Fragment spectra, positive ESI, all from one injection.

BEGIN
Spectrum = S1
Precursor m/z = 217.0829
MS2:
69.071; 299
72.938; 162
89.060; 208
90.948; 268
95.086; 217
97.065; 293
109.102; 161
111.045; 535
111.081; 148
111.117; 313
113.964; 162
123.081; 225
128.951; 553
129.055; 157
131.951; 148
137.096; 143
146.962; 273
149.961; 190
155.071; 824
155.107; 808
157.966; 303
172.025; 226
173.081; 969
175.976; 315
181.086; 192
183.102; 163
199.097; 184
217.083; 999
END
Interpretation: Losses from the precursor: C2H7N to 172.025. Small ions: 172.025 C6H6NO5+, 129.055 C6H9O3+, 123.081 C8H11O+, 111.081 C7H11O+, 111.045 C6H7O2+, 109.102 C8H13+, 97.065 C6H9O+, 95.086 C7H11+, 89.060 C4H9O2+, 69.071 C5H9+. Formula: undetermined. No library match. tR 9.0 min.

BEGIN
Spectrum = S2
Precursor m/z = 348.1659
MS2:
57.071; 162 = C4H9+
64.997; 951
81.071; 134 = C6H9+
89.060; 999 = C4H9O2+
95.086; 287 = C7H11+
97.065; 731 = C6H9O+
99.045; 318 = C5H7O2+
101.060; 345 = C5H9O2+
109.023; 815
109.065; 230 = C7H9O+
109.102; 136 = C8H13+
111.045; 143 = C6H7O2+
111.081; 268 = C7H11O+
113.060; 319 = C6H9O2+
115.076; 349 = C6H11O2+
121.102; 162 = C9H13+
123.081; 510 = C8H11O+
125.060; 193 = C7H9O2+
133.086; 365 = C6H13O3+
137.096; 188 = C9H13O+
139.076; 215 = C8H11O2+
149.024; 264 = C8H5O3+
153.049; 268
153.091; 139 = C9H13O2+
167.071; 138 = C9H11O3+
169.086; 481 = C9H13O3+
185.081; 168 = C9H13O4+
195.068; 222
END
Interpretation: Best ion formula, uncertain: C15H26NO8+. tR 9.0 min.

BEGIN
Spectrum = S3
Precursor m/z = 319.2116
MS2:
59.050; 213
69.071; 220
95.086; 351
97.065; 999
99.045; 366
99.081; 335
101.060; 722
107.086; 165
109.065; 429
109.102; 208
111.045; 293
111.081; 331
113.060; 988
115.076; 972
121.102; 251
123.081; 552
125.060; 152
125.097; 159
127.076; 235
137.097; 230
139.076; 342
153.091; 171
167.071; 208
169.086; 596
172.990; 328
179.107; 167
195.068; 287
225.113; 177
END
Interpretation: Tentative formulas, best first: C16H31O6+, score 0.79. The first would be C16H30O6 as [M+H]+. If C16H31O6+: main product ions: 169.086 C9H13O3+, 167.071 C9H11O3+, 153.091 C9H13O2+, 139.076 C8H11O2+, 137.097 C9H13O+, 127.076 C7H11O2+, 125.097 C8H13O+, 125.060 C7H9O2+, 123.081 C8H11O+, 121.102 C9H13+, 115.076 C6H11O2+, 113.060 C6H9O2+, 111.081 C7H11O+, 111.045 C6H7O2+, 109.102 C8H13+, 109.065 C7H9O+, 107.086 C8H11+, 101.060 C5H9O2+, 99.081 C6H11O+, 99.045 C5H7O2+, 97.065 C6H9O+, 95.086 C7H11+, 69.071 C5H9+, 59.050 C3H7O+. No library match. tR 9.0 min.

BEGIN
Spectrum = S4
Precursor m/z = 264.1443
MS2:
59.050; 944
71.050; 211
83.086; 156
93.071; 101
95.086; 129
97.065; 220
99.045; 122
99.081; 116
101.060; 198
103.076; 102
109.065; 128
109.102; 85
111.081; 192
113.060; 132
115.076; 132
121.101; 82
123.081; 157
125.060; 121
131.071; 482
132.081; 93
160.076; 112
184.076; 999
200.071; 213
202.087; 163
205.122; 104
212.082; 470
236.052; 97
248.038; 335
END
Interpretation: Small ions: 132.081 C9H10N+, 115.076 C6H11O2+, 113.060 C6H9O2+, 111.081 C7H11O+, 103.076 C5H11O2+, 101.060 C5H9O2+, 99.081 C6H11O+, 99.045 C5H7O2+, 97.065 C6H9O+, 95.086 C7H11+, 93.071 C7H9+, 83.086 C6H11+, 71.050 C4H7O+, 59.050 C3H7O+. Formula: undetermined. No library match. tR 9.1 min.

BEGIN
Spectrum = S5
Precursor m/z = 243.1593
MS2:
95.086; 203 = C7H11+
97.065; 564 = C6H9O+
99.045; 277 = C5H7O2+
101.060; 108 = C5H9O2+
107.086; 106 = C8H11+
109.065; 195 = C7H9O+
109.102; 128 = C8H13+
111.045; 328 = C6H7O2+
111.081; 126 = C7H11O+
113.060; 276 = C6H9O2+
115.076; 183 = C6H11O2+
121.102; 95 = C9H13+
123.081; 258 = C8H11O+
125.060; 200 = C7H9O2+
133.102; 110 = C10H13+
137.096; 286 = C9H13O+
139.076; 155 = C8H11O2+
151.076; 98
161.096; 129 = C11H13O+ loss of C2H10O3
165.091; 240 = C10H13O2+ loss of C3H10O2
167.071; 999
167.107; 173 = C10H15O2+ loss of C3H8O2
179.107; 415 = C11H15O2+ loss of C2H8O2
183.102; 100 = C10H15O3+ loss of C3H8O
185.081; 292 = C9H13O4+ loss of C4H10
197.118; 118 = C11H17O3+ loss of C2H6O
207.102; 239
225.112; 100
END
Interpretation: Ion C13H23O4+, likely [M+H]+ of C13H22O4; structure open. tR 9.0 min.

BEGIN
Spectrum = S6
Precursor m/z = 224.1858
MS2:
57.034; 68 = C3H5O+
59.050; 276 = C3H7O+
73.066; 999 = C4H9O+
95.050; 107 = C6H7O+
95.086; 104 = C7H11+
97.065; 100 = C6H9O+
99.045; 116 = C5H7O2+
101.060; 69 = C5H9O2+
105.034; 114
107.086; 96 = C8H11+
109.065; 118 = C7H9O+
109.102; 72 = C8H13+
111.045; 133
113.060; 123 = C6H9O2+
119.086; 99 = C9H11+
121.102; 89 = C9H13+
123.081; 184 = C8H11O+
131.107; 203 = C7H15O2+ loss of C3H11NO2
137.096; 203
147.081; 93
149.024; 74
150.027; 109
161.096; 94
165.091; 356
167.070; 88
172.990; 89
179.107; 211
207.102; 170
END
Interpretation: Best ion formula, uncertain: C10H26NO4+. Another ion of the same compound would help confirm this. tR 9.0 min.

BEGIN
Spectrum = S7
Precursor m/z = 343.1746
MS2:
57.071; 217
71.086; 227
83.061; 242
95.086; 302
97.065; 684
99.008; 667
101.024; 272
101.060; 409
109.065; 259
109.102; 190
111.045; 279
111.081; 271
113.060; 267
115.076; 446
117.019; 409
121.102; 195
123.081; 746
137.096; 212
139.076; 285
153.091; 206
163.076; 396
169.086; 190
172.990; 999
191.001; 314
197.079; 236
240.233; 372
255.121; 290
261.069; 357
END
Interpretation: Small ions: 123.081 C8H11O+, 121.102 C9H13+, 115.076 C6H11O2+, 113.060 C6H9O2+, 111.081 C7H11O+, 111.045 C6H7O2+, 109.102 C8H13+, 109.065 C7H9O+, 101.060 C5H9O2+, 101.024 C4H5O3+, 99.008 C4H3O3+, 97.065 C6H9O+, 95.086 C7H11+, 83.061 C4H7N2+, 71.086 C5H11+, 57.071 C4H9+. Formula: undetermined. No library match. tR 9.1 min.

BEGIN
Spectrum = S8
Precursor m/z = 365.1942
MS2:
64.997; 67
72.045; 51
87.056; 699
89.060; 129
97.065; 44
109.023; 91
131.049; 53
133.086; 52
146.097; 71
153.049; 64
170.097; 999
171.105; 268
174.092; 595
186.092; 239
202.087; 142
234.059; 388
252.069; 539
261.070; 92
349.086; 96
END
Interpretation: Small ions: 146.097 C10H12N+, 89.060 C4H9O2+, 87.056 C3H7N2O+, 72.045 C3H6NO+. Formula: undetermined. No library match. tR 9.0 min.

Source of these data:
Source given for the study: environmental samples
Study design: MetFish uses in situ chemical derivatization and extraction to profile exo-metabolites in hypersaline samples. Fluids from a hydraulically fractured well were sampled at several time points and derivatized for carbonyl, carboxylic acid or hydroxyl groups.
Sample metadata: material: fracking fluid; method: amino acid targeted analysis
Title: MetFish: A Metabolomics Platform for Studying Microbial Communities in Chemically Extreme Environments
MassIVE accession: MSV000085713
